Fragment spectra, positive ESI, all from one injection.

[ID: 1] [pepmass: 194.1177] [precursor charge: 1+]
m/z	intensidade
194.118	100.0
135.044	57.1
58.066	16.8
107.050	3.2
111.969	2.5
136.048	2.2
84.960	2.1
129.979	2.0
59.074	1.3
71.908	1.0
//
Tentatively (4-carboxyphenyl)methyl-trimethylazanium, C[N+](C)(C)Cc1ccc(C(=O)O)cc1 (C11H16NO2, [M]+). Confidence 0.58. Retention time: 4.1 min.
Structure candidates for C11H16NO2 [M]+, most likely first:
- (4-carboxyphenyl)methyl-trimethylazanium, C[N+](C)(C)Cc1ccc(C(=O)O)cc1: 58%
- (3-carboxyphenyl)methyl-trimethylazanium, C[N+](C)(C)Cc1cccc(C(=O)O)c1: 6%
- something else: 36%
Peaks:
- m/z 58.066 C3H8N+
- m/z 107.050 C7H7O+ (C4H9NO lost)
- m/z 135.044 C8H7O2+ (C3H9N lost)
- m/z 194.118 precursor

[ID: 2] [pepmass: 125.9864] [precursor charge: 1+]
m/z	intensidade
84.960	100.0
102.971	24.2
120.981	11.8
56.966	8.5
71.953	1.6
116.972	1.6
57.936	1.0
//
Likely calcium adduct ion: CaC3H4NO2+. Confidence 0.65. Retention time: 4.1 min.

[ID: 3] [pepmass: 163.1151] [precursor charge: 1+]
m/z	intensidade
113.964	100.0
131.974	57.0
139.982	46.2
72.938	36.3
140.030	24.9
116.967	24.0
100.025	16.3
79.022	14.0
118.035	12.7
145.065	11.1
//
Tentative composition C8H19OS+. The call may need more than this one scan. Some main peaks are unassigned, so the spectrum may be mixed. Retention time: 4.1 min.

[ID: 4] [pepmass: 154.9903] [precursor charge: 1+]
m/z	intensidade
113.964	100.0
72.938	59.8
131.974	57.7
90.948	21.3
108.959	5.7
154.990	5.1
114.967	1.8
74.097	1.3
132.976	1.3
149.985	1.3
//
Reads as inorganic or metal-containing ion. Confidence 0.80. Retention time: 4.2 min.

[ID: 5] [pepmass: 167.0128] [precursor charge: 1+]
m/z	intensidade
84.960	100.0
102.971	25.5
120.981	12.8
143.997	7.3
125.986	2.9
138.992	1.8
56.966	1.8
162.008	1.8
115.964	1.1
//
Reads as inorganic or metal-containing ion. Confidence 0.80. Retention time: 4.2 min.

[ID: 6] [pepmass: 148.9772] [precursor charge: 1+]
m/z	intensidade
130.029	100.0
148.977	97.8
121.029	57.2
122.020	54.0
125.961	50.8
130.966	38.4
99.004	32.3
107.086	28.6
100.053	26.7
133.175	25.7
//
Reads as inorganic or metal-containing ion. This scan alone may not settle the call. Confidence 0.77. Retention time: 4.3 min.

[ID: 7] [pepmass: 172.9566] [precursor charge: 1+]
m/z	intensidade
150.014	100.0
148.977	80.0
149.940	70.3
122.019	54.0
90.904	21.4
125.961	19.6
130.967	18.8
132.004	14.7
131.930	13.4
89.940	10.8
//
Reads as inorganic or metal-containing ion. Confidence 0.80. Retention time: 4.3 min.

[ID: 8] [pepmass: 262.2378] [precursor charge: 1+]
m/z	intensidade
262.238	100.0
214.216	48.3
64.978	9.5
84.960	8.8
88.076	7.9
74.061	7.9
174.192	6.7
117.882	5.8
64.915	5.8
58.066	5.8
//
Tentatively N,N-bis(2-hydroxyethyl)decan-1-amine oxide, CCCCCCCCCC[N+]([O-])(CCO)CCO or a related isomer (C14H31NO3, [M+H]+). Confidence 0.58. Retention time: 4.4 min.
Structure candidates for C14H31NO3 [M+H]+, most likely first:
- N,N-bis(2-hydroxyethyl)decan-1-amine oxide, CCCCCCCCCC[N+]([O-])(CCO)CCO: 58%
- something else: 42%
Peaks:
- m/z 58.066 C3H8N+
- m/z 74.061 C3H8NO+
- m/z 88.076 C4H10NO+
- m/z 214.216 C13H28NO+ (CH4O2 lost)
- m/z 262.238 precursor

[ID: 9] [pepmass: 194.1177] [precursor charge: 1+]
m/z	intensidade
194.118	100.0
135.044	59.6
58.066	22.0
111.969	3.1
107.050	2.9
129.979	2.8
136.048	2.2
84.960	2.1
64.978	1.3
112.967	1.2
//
Ion formula C11H16NO2+; adduct and structure open. This scan alone may not settle the call. Confidence 0.97. Retention time: 4.6 min.
Structure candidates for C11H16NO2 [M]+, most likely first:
- (4-carboxyphenyl)methyl-trimethylazanium, C[N+](C)(C)Cc1ccc(C(=O)O)cc1: 47%
- something else: 53%
Peaks:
- m/z 58.066 C3H8N+
- m/z 107.050 C7H7O+ (C4H9NO lost)
- m/z 135.044 C8H7O2+ (C3H9N lost)
- m/z 194.118 precursor

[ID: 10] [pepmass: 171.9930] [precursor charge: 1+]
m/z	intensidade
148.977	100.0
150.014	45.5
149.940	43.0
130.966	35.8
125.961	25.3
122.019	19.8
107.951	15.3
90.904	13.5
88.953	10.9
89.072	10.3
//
Reads as inorganic or metal-containing ion. Confidence 0.80. Retention time: 4.6 min.

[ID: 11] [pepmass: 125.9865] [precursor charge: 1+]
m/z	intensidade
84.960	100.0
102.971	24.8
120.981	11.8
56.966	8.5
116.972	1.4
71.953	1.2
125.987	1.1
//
Likely calcium adduct ion: CaC3H4NO2+. Confidence 0.65. Retention time: 4.6 min.

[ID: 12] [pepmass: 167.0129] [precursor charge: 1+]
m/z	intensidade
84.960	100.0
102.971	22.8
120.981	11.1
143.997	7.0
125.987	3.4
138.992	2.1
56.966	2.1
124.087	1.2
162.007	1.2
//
Reads as inorganic or metal-containing ion. Confidence 0.80. Retention time: 4.7 min.

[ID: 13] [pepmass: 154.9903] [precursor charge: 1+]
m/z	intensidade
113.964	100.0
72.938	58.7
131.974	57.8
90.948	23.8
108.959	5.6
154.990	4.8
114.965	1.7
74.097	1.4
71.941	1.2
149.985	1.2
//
Reads as inorganic or metal-containing ion. Confidence 0.80. Retention time: 4.7 min.

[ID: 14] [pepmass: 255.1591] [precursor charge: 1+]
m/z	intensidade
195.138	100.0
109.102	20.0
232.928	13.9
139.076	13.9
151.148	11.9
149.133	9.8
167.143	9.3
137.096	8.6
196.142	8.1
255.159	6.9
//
Likely formula C14H22O4 ([M+H]+, ion C14H23O4+). Confidence 0.90. Retention time: 4.8 min.
Peaks:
- m/z 109.102 C8H13+
- m/z 137.096 C9H13O+
- m/z 139.076 C8H11O2+
- m/z 149.133 C11H17+
- m/z 151.148 C11H19+
- m/z 167.143 C11H19O+ (C3H4O3 lost)
- m/z 195.138 C12H19O2+ (C2H4O2 lost)
- m/z 255.159 precursor

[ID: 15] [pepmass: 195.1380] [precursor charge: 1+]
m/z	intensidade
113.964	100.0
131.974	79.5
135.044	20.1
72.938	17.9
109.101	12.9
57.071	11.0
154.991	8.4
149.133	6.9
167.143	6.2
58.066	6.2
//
Likely formula C12H18O2 ([M+H]+, ion C12H19O2+). Some main peaks are unassigned, so the spectrum may be mixed. Retention time: 4.8 min.

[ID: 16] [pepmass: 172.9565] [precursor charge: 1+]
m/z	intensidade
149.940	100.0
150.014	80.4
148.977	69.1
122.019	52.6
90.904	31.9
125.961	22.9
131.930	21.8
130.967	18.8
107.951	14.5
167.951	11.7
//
Reads as inorganic or metal-containing ion. Confidence 0.80. Retention time: 4.8 min.

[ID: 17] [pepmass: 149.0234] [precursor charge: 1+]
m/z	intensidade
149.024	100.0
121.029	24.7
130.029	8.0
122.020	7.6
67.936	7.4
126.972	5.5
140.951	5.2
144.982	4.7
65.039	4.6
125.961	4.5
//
Ion formula C8H5O3+; adduct and structure open. This scan alone may not settle the call. Retention time: 5.0 min.

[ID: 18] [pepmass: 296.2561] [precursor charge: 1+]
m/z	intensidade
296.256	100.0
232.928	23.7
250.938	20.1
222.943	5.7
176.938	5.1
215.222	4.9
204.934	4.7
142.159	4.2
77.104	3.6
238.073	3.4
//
Reads as inorganic or metal-containing ion. Confidence 0.80. Retention time: 5.0 min.

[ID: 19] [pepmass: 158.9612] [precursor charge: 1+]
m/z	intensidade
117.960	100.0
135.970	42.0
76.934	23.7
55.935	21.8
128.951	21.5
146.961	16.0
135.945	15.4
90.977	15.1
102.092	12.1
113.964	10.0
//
Reads as inorganic or metal-containing ion. Confidence 0.80. Retention time: 5.0 min.

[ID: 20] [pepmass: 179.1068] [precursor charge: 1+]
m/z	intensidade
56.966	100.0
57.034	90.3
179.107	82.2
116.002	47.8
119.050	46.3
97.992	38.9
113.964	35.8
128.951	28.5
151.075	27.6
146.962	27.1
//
Likely formula C11H14O2 ([M+H]+, ion C11H15O2+). Some main peaks are unassigned, so the spectrum may be mixed. Retention time: 5.1 min.

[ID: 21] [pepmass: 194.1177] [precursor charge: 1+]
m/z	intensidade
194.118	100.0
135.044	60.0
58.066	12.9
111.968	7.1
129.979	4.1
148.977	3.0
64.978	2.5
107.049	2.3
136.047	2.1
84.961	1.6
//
Ion formula C11H16NO2+; adduct and structure open. This scan alone may not settle the call. Confidence 0.97. Retention time: 5.1 min.
Structure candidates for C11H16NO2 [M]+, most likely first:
- (4-carboxyphenyl)methyl-trimethylazanium, C[N+](C)(C)Cc1ccc(C(=O)O)cc1: 47%
- something else: 53%
Peaks:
- m/z 58.066 C3H8N+
- m/z 135.044 C8H7O2+ (C3H9N lost)
- m/z 194.118 precursor

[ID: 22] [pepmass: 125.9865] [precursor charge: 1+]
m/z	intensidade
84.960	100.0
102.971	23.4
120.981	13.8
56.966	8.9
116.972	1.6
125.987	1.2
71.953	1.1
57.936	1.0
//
Likely calcium adduct ion: CaC3H4NO2+. Confidence 0.65. Retention time: 5.1 min.

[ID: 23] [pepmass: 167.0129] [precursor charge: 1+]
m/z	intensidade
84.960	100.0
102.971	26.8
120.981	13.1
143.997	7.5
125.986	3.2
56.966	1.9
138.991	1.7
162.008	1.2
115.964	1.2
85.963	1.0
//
Reads as inorganic or metal-containing ion. Confidence 0.80. Retention time: 5.2 min.

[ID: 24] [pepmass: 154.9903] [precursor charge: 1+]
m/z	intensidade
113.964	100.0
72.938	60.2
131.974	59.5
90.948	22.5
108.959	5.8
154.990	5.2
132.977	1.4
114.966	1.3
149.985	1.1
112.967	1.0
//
Reads as inorganic or metal-containing ion. Confidence 0.80. Retention time: 5.2 min.

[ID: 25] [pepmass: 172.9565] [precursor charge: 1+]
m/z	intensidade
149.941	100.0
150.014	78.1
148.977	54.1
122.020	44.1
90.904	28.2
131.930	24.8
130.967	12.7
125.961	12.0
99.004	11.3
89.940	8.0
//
Reads as inorganic or metal-containing ion. Confidence 0.80. Retention time: 5.3 min.

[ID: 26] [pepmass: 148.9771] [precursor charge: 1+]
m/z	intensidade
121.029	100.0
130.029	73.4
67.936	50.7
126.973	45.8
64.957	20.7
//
Reads as inorganic or metal-containing ion. This scan alone may not settle the call. Confidence 0.78. Retention time: 5.5 min.

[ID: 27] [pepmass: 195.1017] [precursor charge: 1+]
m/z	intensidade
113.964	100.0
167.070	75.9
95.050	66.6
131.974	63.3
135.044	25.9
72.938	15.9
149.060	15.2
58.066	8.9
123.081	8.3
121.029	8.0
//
Likely formula C11H14O3 ([M+H]+, ion C11H15O3+). Confidence 0.81. Retention time: 5.5 min.
Structure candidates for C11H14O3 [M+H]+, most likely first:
- Ethyl 4-ethoxybenzoate, CCOC(=O)c1ccc(OCC)cc1: 44%
- something else: 56%
Peaks:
- m/z 95.050 C6H7O+
- m/z 121.029 C7H5O2+ (C4H10O lost)
- m/z 123.081 C8H11O+ (C3H4O2 lost)
- m/z 135.044 C8H7O2+ (C3H8O lost)
- m/z 149.060 C9H9O2+ (C2H6O lost)
- m/z 167.070 C9H11O3+ (C2H4 lost)

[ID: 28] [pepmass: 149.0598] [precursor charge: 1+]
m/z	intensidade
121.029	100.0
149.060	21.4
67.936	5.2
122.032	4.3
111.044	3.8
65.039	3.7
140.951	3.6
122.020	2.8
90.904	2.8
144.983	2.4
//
Tentative composition C9H9O2+. Confidence 0.71. Retention time: 5.5 min.
Structure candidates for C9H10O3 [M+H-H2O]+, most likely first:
- 4-ethoxybenzoic acid, CCOc1ccc(C(=O)O)cc1: 12%
- something else: 88%
Peaks:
- m/z 121.029 C7H5O2+ (C2H4 lost)
- m/z 149.060 precursor

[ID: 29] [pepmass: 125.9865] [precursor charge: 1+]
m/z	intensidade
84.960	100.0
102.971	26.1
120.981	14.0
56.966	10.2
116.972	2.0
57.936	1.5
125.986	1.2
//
Likely calcium adduct ion: CaC3H4NO2+. Confidence 0.65. Retention time: 5.6 min.

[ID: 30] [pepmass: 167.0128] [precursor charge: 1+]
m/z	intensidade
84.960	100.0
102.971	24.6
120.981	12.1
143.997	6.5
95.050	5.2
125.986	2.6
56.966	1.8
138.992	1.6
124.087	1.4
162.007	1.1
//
Reads as inorganic or metal-containing ion. Confidence 0.80. Retention time: 5.7 min.

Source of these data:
Acquired on: Q Exactive
Run type: blank
Method: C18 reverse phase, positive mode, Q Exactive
Dataset: ONR Primary - Stool and Plasma
Repository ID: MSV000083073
